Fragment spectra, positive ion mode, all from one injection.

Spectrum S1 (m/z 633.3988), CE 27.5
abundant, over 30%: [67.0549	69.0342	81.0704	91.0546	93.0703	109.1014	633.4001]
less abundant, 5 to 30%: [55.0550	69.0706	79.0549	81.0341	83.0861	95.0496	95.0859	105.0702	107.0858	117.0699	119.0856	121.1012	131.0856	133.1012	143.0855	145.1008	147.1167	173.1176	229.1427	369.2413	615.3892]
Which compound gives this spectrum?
Losses from the precursor: H2O to 615.3892. Small ions: 173.1176 C9H17O3+, 147.1167 C11H15+, 145.1008 C11H13+, 143.0855 C11H11+, 133.1012 C10H13+, 131.0856 C10H11+, 121.1012 C9H13+, 119.0856 C9H11+, 117.0699 C9H9+, 109.1014 C8H13+, 107.0858 C8H11+, 105.0702 C8H9+, 95.0859 C7H11+, 95.0496 C6H7O+, 93.0703 C7H9+, 91.0546 C7H7+, 83.0861 C6H11+, 81.0704 C6H9+, 81.0341 C5H5O+.

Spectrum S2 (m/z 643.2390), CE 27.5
abundant, over 30%: [441.1924	555.2234 [C31H31N4O6+ loss of C3H4O3]	583.2181 [C32H31N4O7+ loss of C2H4O2]	643.2385 [C34H35N4O9+ (precursor)]]
less abundant, 5 to 30%: [411.1447	425.1624	426.1691	439.1355	453.1523 [C23H23N3O7+•]	467.1714	468.1780 [C24H26N3O7+]	469.1878	481.1466	496.1712 [C25H26N3O8+]	584.2206	615.2444 [C33H35N4O8+ loss of CO]]
low abundance, up to 5%: [412.1531	440.1920	454.1587]
What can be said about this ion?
Tentative composition C34H35N4O9+. Confidence 0.81.

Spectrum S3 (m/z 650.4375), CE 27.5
abundant, over 30%: [86.0969 [C5H12N+]	184.0730 [C5H15NO4P+]]
less abundant, 5 to 30%: [60.0815 [C3H10N+]	124.9998 [C2H6O4P+]	650.4380 [C33H65NO9P+ (precursor)]]
What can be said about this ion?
Probably PC 25:1;O, C33H65NO9P, as [M]+. Confidence 0.70.

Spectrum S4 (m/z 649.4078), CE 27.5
abundant, over 30%: [145.0282 [C9H5O2+]	177.0543 [C10H9O3+]	195.0649 [C10H11O4+]]
less abundant, 5 to 30%: [81.0704 [C6H9+]	93.0703 [C7H9+]	95.0859 [C7H11+]	105.0701 [C8H9+]	107.0857 [C8H11+]	109.1013 [C8H13+]	117.0335 [C8H5O+]	119.0855 [C9H11+]	121.1012 [C9H13+]	133.1010 [C10H13+]	135.1167 [C10H15+]	145.1010 [C11H13+]	147.1166 [C11H15+]	149.0594 [C9H9O2+]	159.1167 [C12H15+]	161.1323 [C12H17+]	175.1479 [C13H19+]	177.1635 [C13H21+]	189.1635 [C14H21+]	201.1635 [C15H21+]	203.1792 [C15H23+]	215.1790 [C16H23+]	391.3348	409.3456 [C29H45O+]	437.3407 [C30H45O2+]]
What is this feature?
[M+H]+ of C40H56O7; a weak lead is Eucalyptolic acid, COc1cc(C=CC(=O)OC2C(O)CC3(C)C(CCC4(C)C3CC=C3C5CC(C)(C)CCC5(C(=O)O)CCC34C)C2(C)C)ccc1O or something close to it. Likely class: Prenol lipids. Confidence 0.52.

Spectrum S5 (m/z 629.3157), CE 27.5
abundant, over 30%: [107.0858 [C8H11+]	197.1171 [C11H17O3+]]
less abundant, 5 to 30%: [67.0550 [C5H7+]	79.0548 [C6H7+]	81.0704 [C6H9+]	91.0546 [C7H7+]	93.0703 [C7H9+]	95.0860 [C7H11+]	105.0702 [C8H9+]	109.0649 [C7H9O+]	109.1014 [C8H13+]	119.0857 [C9H11+]	121.0649 [C8H9O+]	121.1013 [C9H13+]	133.1011 [C10H13+]	137.0597 [C8H9O2+]	147.1167 [C11H15+]	151.1116 [C10H15O+]	161.0959 [C11H13O+]	167.0702 [C9H11O3+]	167.1065 [C10H15O2+]	175.1116 [C12H15O+]	179.1065 [C11H15O2+]	193.1226 [C12H17O2+]	217.1220 [C14H17O2+]	235.1325 [C14H19O3+]	253.1432 [C14H21O4+]	379.1749 [C20H27O7+]]
What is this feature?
Tentative composition C31H49O13+. Confidence 0.83.

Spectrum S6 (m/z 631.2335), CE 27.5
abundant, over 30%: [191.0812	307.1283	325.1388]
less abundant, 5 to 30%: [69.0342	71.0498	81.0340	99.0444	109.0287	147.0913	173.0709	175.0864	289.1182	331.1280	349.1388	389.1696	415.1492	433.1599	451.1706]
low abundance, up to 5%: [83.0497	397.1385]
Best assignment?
Ranked ion formulas (unconfirmed): C27H39N2O15+, score 0.28. Losses from the precursor: C6H12O6 to 451.1706, C12H20O10 to 307.1283. Small ions: 147.0913 C9H11N2+, 109.0287 C6H5O2+, 99.0444 C5H7O2+, 81.0340 C5H5O+.

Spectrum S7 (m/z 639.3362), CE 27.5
abundant, over 30%: [81.0340 [C5H5O+]	81.0704 [C6H9+]	91.0547 [C7H7+]	193.1221 [C12H17O2+]	211.1326 [C12H19O3+]	639.3366 [C33H51O12+ (precursor)]]
less abundant, 5 to 30%: [55.0550 [C4H7+]	67.0549 [C5H7+]	69.0341 [C4H5O+]	79.0548 [C6H7+]	83.0497 [C5H7O+]	83.0861 [C6H11+]	85.0289 [C4H5O2+]	93.0703 [C7H9+]	95.0496 [C6H7O+]	97.0288 [C5H5O2+]	105.0702 [C8H9+]	109.0286 [C6H5O2+]	119.0856 [C9H11+]	131.0854 [C10H11+]	147.1167 [C11H15+]	157.1011 [C12H13+]	175.1116 [C12H15O+]	267.1587 [C15H23O4+]	285.1693 [C15H25O5+]	477.2843 [C27H41O7+]	495.2946 [C27H43O8+]	621.3254 [C33H49O11+ loss of H2O]]
Best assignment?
Tentative composition C33H51O12+. Confidence 0.81.

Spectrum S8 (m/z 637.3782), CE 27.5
abundant, over 30%: [61.0292 [C2H5O2+]	85.0289 [C4H5O2+]	91.0394 [C3H7O3+]	97.0288 [C5H5O2+]	313.2732 [C19H37O3+]]
less abundant, 5 to 30%: [57.0343 [C3H5O+]	57.0707 [C4H9+]	67.0549 [C5H7+]	69.0342 [C4H5O+]	71.0862 [C5H11+]	73.0291 [C3H5O2+]	81.0341 [C5H5O+]	81.0705 [C6H9+]	83.0861 [C6H11+]	85.1017 [C6H13+]	95.0859 [C7H11+]	99.0443 [C5H7O2+]	103.0393 [C4H7O3+]	109.0287 [C6H5O2+]	109.1014 [C8H13+]	127.0390 [C6H7O3+]	145.0494 [C6H9O4+]	147.0439 [C9H7O2+]	163.0598 [C6H11O5+]	183.0650 [C9H11O4+]	201.0756 [C9H13O5+]	239.2365 [C16H31O+]	457.3153 [C25H45O7+]]
Annotation?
Tentative composition C31H57O13+.

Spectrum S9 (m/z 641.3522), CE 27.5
abundant, over 30%: [67.0549 [C5H7+]	71.0498 [C4H7O+]	79.0548 [C6H7+]	81.0340 [C5H5O+]	81.0704 [C6H9+]	91.0547 [C7H7+]	93.0703 [C7H9+]	95.0496 [C6H7O+]	105.0701 [C8H9+]	107.0857 [C8H11+]	109.1014 [C8H13+]	193.1223 [C12H17O2+]	211.1322 [C12H19O3+]	269.1745 [C15H25O4+]	461.2887 [C27H41O6+]	479.2996 [C27H43O7+]	623.3414 [C33H51O11+ loss of H2O]]
less abundant, 5 to 30%: [55.0550 [C4H7+]	69.0342 [C4H5O+]	69.0706 [C5H9+]	83.0497 [C5H7O+]	83.0861 [C6H11+]	85.0289 [C4H5O2+]	95.0859 [C7H11+]	119.0856 [C9H11+]	121.1013 [C9H13+]	147.1165 [C11H15+]	267.1589 [C15H23O4+]]
Identity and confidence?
Tentative composition C33H53O12+. Confidence 0.77.

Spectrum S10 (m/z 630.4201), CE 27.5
abundant, over 30%: [67.0549 [C5H7+]	79.0548 [C6H7+]	81.0341 [C5H5O+]	81.0704 [C6H9+]	83.0861 [C6H11+]	91.0547 [C7H7+]	93.0703 [C7H9+]	95.0496 [C6H7O+]	105.0701 [C8H9+]	107.0858 [C8H11+]	109.1014 [C8H13+]	119.0856 [C9H11+]	193.1222 [C12H17O2+]	211.1326 [C12H19O3+]	229.1433 [C12H21O4+]	267.1586 [C15H23O4+]	285.1692 [C15H25O5+]	439.2684 [C24H39O7+]	479.3003]
less abundant, 5 to 30%: [55.0550 [C4H7+]	69.0706 [C5H9+]	85.0289 [C4H5O2+]	95.0859 [C7H11+]	133.1012 [C10H13+]	147.1168 [C11H15+]	275.2000 [C18H27O2+]	349.2370 [C21H33O4+]	559.3618 [C33H51O7+ loss of H9NO3]]
What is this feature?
Tentative composition C33H60NO10+. Confidence 0.63.

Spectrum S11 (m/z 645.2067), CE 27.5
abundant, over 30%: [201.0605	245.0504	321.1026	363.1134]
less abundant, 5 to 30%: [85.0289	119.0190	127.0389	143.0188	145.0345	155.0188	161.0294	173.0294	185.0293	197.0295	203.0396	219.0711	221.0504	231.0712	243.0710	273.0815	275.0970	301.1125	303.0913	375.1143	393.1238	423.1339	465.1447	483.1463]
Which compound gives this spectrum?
Losses from the precursor: C6H12O6 to 465.1447, C12H20O10 to 321.1026. Small ions: 127.0389 C6H7O3+, 85.0289 C4H5O2+.

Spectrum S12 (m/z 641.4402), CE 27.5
abundant, over 30%: [55.0550 [C4H7+]	67.0550 [C5H7+]	69.0706 [C5H9+]	79.0548 [C6H7+]	81.0705 [C6H9+]	91.0547 [C7H7+]	93.0703 [C7H9+]	95.0860 [C7H11+]	105.0702 [C8H9+]	107.0858 [C8H11+]	119.0857 [C9H11+]	131.0856 [C10H11+]	133.1012 [C10H13+]	145.1011 [C11H13+]	275.2003 [C18H27O2+]	349.2371 [C21H33O4+]	623.4304 [C39H59O6+ loss of H2O]	641.4410 [C39H61O7+ (precursor)]]
less abundant, 5 to 30%: [55.0187 [C3H3O+]	83.0861 [C6H11+]	97.0652 [C6H9O+]	107.0494 [C7H7O+]	109.1014 [C8H13+]	117.0701 [C9H9+]	121.1013 [C9H13+]	147.1166 [C11H15+]	149.0961 [C10H13O+]	159.1168 [C12H15+]]
Identity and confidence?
Tentative composition C39H61O7+. Confidence 0.72.
Candidates for C39H60O7 [M+H]+, with the chance of each: CCC=CCC1C(=O)C=CC1CCCCCCCC(=O)OCC(CO)OC(=O)CCCCCCCC1C=CC(=O)C1CC=CCC (in silico) (0.13); CCC=CCC1C(=O)C=CC1CCCCCCCC(=O)OCC(O)COC(=O)CCCCCCCC1C=CC(=O)C1CC=CCC (in silico) (0.04); other (0.83)

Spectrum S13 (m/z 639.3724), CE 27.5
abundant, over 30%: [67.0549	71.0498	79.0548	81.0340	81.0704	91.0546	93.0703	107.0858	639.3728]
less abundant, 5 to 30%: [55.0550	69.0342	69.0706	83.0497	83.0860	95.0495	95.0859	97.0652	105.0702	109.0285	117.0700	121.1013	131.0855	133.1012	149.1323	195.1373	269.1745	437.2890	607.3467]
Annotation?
Losses from the precursor: CH4O to 607.3467. Small ions: 149.1323 C11H17+, 133.1012 C10H13+, 131.0855 C10H11+, 121.1013 C9H13+, 117.0700 C9H9+, 109.0285 C6H5O2+, 107.0858 C8H11+, 105.0702 C8H9+, 97.0652 C6H9O+, 95.0859 C7H11+, 95.0495 C6H7O+, 93.0703 C7H9+, 91.0546 C7H7+, 83.0860 C6H11+, 83.0497 C5H7O+, 81.0704 C6H9+, 81.0340 C5H5O+, 79.0548 C6H7+.

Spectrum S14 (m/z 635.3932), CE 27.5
abundant, over 30%: [95.0859 [C7H11+]	163.0388 [C9H7O3+]]
less abundant, 5 to 30%: [67.0549 [C5H7+]	69.0706 [C5H9+]	81.0705 [C6H9+]	83.0861 [C6H11+]	93.0703 [C7H9+]	105.0701 [C8H9+]	107.0858 [C8H11+]	109.1014 [C8H13+]	119.0856 [C9H11+]	121.1012 [C9H13+]	123.1169 [C9H15+]	133.1011 [C10H13+]	135.0440 [C8H7O2+]	135.1167 [C10H15+]	137.1324 [C10H17+]	145.0282 [C9H5O2+]	145.1010 [C11H13+]	147.1167 [C11H15+]	149.1323 [C11H17+]	177.1636 [C13H21+]	181.0493 [C9H9O4+]	189.1635 [C14H21+]	201.1636 [C15H21+]	203.1793 [C15H23+]	409.3464 [C29H45O+]	437.3409 [C30H45O2+]]
Best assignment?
[M+H]+ of C39H54O7; a weak lead is CC1(C)CCC2(C(=O)O)CCC3(C)C(=CCC4C5(C)CC(O)C(OC(=O)C=Cc6ccc(O)c(O)c6)C(C)(C)C5CCC43C)C2C1 or something close to it. Confidence 0.51.
Candidates for C39H54O7 [M+H]+, with the chance of each: 2-O-caffeoyl maslinic acid, CC1(C)CCC2(C(=O)O)CCC3(C)C(=CCC4C5(C)CC(OC(=O)C=Cc6ccc(O)c(O)c6)C(O)C(C)(C)C5CCC43C)C2C1 (0.08); CC1(C)CCC2(C(=O)O)CCC3(C)C(=CCC4C5(C)CC(O)C(OC(=O)C=Cc6ccc(O)c(O)c6)C(C)(C)C5CCC43C)C2C1 (0.03); other (0.89)

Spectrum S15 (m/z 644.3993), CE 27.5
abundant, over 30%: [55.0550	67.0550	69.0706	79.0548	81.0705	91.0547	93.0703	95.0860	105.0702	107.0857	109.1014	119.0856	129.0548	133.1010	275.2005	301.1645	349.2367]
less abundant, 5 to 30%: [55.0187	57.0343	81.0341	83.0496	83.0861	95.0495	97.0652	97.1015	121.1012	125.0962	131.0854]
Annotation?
Small ions: 133.1010 C10H13+, 131.0854 C10H11+, 129.0548 C6H9O3+, 125.0962 C8H13O+, 121.1012 C9H13+, 119.0856 C9H11+, 109.1014 C8H13+, 107.0857 C8H11+, 105.0702 C8H9+, 97.1015 C7H13+, 97.0652 C6H9O+, 95.0860 C7H11+, 95.0495 C6H7O+, 93.0703 C7H9+, 91.0547 C7H7+, 83.0861 C6H11+, 83.0496 C5H7O+, 81.0705 C6H9+, 81.0341 C5H5O+, 79.0548 C6H7+.

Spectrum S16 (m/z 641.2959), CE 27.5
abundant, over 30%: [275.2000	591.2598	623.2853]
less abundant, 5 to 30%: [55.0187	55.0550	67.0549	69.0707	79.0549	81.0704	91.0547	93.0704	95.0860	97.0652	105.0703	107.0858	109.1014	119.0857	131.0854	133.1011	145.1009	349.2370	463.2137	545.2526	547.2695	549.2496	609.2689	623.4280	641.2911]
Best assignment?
Ranked ion formulas (unconfirmed): C35H45O11+, score 0.74; C36H41N4O7+, score 0.19. Top candidate: [M+H]+ of C35H44O11. Under C35H45O11+: fragments: 623.2853 C35H43O10+, 609.2689 C34H41O10+, 591.2598 C34H39O9+, 549.2496 C32H37O8+, 547.2695 C33H39O7+, 545.2526 C33H37O7+, 349.2370 C21H33O4+, 275.2000 C18H27O2+, 145.1009 C11H13+, 133.1011 C10H13+, 131.0854 C10H11+, 119.0857 C9H11+, 109.1014 C8H13+, 107.0858 C8H11+, 105.0703 C8H9+, 97.0652 C6H9O+, 95.0860 C7H11+, 93.0704 C7H9+, 91.0547 C7H7+, 81.0704 C6H9+, 79.0549 C6H7+, 69.0707 C5H9+, 67.0549 C5H7+, 55.0550 C4H7+, 55.0187 C3H3O+. Losses from the precursor: H2O to 623.2853.

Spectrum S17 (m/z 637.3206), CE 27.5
abundant, over 30%: [67.0549 [C5H7+]	79.0548 [C6H7+]	81.0340 [C5H5O+]	81.0704 [C6H9+]	91.0547 [C7H7+]	93.0703 [C7H9+]	211.1325 [C12H19O3+]	637.3202 [C33H49O12+ (precursor)]]
less abundant, 5 to 30%: [55.0550 [C4H7+]	69.0342 [C4H5O+]	83.0497 [C5H7O+]	83.0860 [C6H11+]	85.0290 [C4H5O2+]	95.0495 [C6H7O+]	95.0859 [C7H11+]	97.0288 [C5H5O2+]	105.0701 [C8H9+]	107.0858 [C8H11+]	109.0286 [C6H5O2+]	109.1013 [C8H13+]	111.0442 [C6H7O2+]	119.0856 [C9H11+]	121.1013 [C9H13+]	135.1168 [C10H15+]	163.1114 [C11H15O+]	193.1221 [C12H17O2+]	227.1273 [C12H19O4+]	493.2788 [C27H41O8+]]
Which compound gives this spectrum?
Tentative composition C33H49O12+. Confidence 0.56.

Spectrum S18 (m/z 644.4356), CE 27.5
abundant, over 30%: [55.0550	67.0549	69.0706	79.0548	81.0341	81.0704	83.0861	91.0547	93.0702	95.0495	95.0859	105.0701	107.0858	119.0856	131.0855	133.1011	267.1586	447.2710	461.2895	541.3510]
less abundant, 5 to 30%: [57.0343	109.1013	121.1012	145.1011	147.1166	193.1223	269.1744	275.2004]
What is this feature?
Small ions: 147.1166 C11H15+, 145.1011 C11H13+, 133.1011 C10H13+, 131.0855 C10H11+, 121.1012 C9H13+, 119.0856 C9H11+, 109.1013 C8H13+, 107.0858 C8H11+, 105.0701 C8H9+, 95.0859 C7H11+, 95.0495 C6H7O+, 93.0702 C7H9+, 91.0547 C7H7+, 83.0861 C6H11+, 81.0704 C6H9+, 81.0341 C5H5O+, 79.0548 C6H7+.

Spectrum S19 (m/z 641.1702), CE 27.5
abundant, over 30%: [317.0652 [C16H13O7+]]
less abundant, 5 to 30%: [85.0290 [C4H5O2+]	302.0417 [C15H10O7+•]	479.1178 [C22H23O12+]]
low abundance, up to 5%: [153.0181 [C7H5O4+]]
Which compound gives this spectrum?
C28H33O17+; most likely C28H32O17 as [M+H]+. No structure assigned. Likely class: Flavonoids. Confidence 0.99.
Candidates for C28H32O17 [M+H]+, with the chance of each: Isorhamnetin 3-gentiobioside, COc1cc(-c2oc3cc(O)cc(O)c3c(=O)c2OC2OC(COC3OC(CO)C(O)C(O)C3O)C(O)C(O)C2O)ccc1O (0.30); Isorhamnetin 3-sophoroside, COc1cc(-c2oc3cc(O)cc(O)c3c(=O)c2OC2OC(CO)C(O)C(O)C2OC2OC(CO)C(O)C(O)C2O)ccc1O (0.09); RH-Mpap, COc1cc(O)c2c(=O)c(OC3OC(CO)C(O)C(O)C3OC3OC(CO)C(O)C(O)C3O)c(-c3ccc(O)c(O)c3)oc2c1 (0.03); other (0.58)

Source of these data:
Study organism: Quercus aliena var. acutiserrata
Acquired on: Q Exactive
Study: Reference metabolome of Quercus aliena var. acutiserrata, several tissues, redundant spectra removed
